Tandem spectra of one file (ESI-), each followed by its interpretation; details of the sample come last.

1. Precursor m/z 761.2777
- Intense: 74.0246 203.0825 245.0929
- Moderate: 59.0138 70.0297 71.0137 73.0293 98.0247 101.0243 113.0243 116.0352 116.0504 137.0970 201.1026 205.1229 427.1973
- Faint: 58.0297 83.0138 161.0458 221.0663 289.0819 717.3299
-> Small ions: 137.0970 C9H13O-, 116.0504 C8H6N-, 116.0352 C4H6NO3-, 113.0243 C5H5O3-, 101.0243 C4H5O3-, 98.0247 C4H4NO2-, 74.0246 C2H4NO2-, 73.0293 C3H5O2-, 71.0137 C3H3O2-, 70.0297 C3H4NO-, 59.0138 C2H3O2-. Energy setting: 27.5.

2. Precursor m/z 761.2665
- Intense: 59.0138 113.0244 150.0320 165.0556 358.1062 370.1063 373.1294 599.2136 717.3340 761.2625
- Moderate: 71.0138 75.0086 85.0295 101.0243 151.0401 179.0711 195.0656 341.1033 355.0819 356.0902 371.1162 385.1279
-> Mass differences fit C6H10O5 to 599.2136. Small ions: 113.0244 C5H5O3-, 101.0243 C4H5O3-, 85.0295 C4H5O2-, 75.0086 C2H3O3-, 71.0138 C3H3O2-, 59.0138 C2H3O2-. Energy setting: 27.5.

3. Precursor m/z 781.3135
- Intense: 59.0138 [C2H3O2-] 71.0137 [C3H3O2-] 89.0243 [C3H5O3-] 101.0243 [C4H5O3-] 113.0244 [C5H5O3-] 119.0348 [C4H7O4-] 161.0457 [C6H9O5-] 249.1247 677.3041 [C31H49O16-] 695.3105 737.3243 [C33H53O18- (CO2 lost)]
- Moderate: 73.0293 [C3H5O2-] 85.0293 [C4H5O2-] 87.0086 [C3H3O3-] 97.0293 [C5H5O2-] 99.0085 [C4H3O3-] 125.0241 [C6H5O3-] 131.0350 [C5H7O4-] 143.0348 [C6H7O4-] 179.0562 [C6H11O6-] 221.0668 [C8H13O7-] 323.0986 [C12H19O10-]
-> Tentative composition C34H53O20-. Energy setting: 27.5.

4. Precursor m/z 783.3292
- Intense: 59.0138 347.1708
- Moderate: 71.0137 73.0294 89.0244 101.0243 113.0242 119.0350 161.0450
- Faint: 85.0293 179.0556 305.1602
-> Small ions: 113.0242 C5H5O3-, 101.0243 C4H5O3-, 89.0244 C3H5O3-, 73.0294 C3H5O2-, 71.0137 C3H3O2-, 59.0138 C2H3O2-. Energy setting: 27.5.

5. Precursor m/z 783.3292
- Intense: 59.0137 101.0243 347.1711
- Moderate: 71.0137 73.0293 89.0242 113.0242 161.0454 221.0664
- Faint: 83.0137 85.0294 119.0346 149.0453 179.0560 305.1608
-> Small ions: 113.0242 C5H5O3-, 101.0243 C4H5O3-, 89.0242 C3H5O3-, 73.0293 C3H5O2-, 71.0137 C3H3O2-, 59.0137 C2H3O2-. Energy setting: 27.5.

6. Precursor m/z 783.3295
- Intense: 59.0137 [C2H3O2-] 71.0137 [C3H3O2-] 89.0243 [C3H5O3-] 101.0242 [C4H5O3-] 113.0242 [C5H5O3-] 783.3295 [C34H55O20- (precursor)]
- Moderate: 73.0294 [C3H5O2-] 85.0293 [C4H5O2-] 87.0086 [C3H3O3-] 119.0349 [C4H7O4-] 125.0242 [C6H5O3-] 131.0347 [C5H7O4-] 143.0343 [C6H7O4-] 161.0455 [C6H9O5-] 179.0557 [C6H11O6-] 193.0505 [C10H9O4-] 221.0667 [C8H13O7-] 343.1207 723.3425 739.2451
- Faint: 83.0135 [C4H3O2-] 355.1180
-> Tentative composition C34H55O20-. Energy setting: 27.5.

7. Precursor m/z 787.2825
- Intense: 59.0138 [C2H3O2-]
- Moderate: 267.0866 441.1530 501.1779 [C26H29O10-] 769.2720 [C39H45O16- (H2O lost)]
- Faint: 66.0140 90.8857 204.0796 411.1110 609.4342 697.2493 709.2485
-> Tentative composition C39H47O17-. Energy setting: 27.5.

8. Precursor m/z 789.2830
- Intense: 59.0138 [C2H3O2-] 71.0137 [C3H3O2-] 89.0244 [C3H5O3-] 101.0242 [C4H5O3-] 113.0245 [C5H5O3-] 125.0242 [C6H5O3-] 685.2742 [C32H45O16-] 703.2896 745.2947 [C34H49O18- (CO2 lost)]
- Moderate: 73.0293 [C3H5O2-] 85.0295 [C4H5O2-] 87.0087 [C3H3O3-] 99.0083 [C4H3O3-] 119.0350 [C4H7O4-] 143.0350 [C6H7O4-] 161.0455 [C6H9O5-] 179.0559 [C6H11O6-] 221.0655 337.2208 339.3869 578.0054 776.1476
-> Tentative composition C35H49O20-. Energy setting: 27.5.

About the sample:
Organism listed for the study: Selaginella moellendorffii
MS platform: Q Exactive
Dataset: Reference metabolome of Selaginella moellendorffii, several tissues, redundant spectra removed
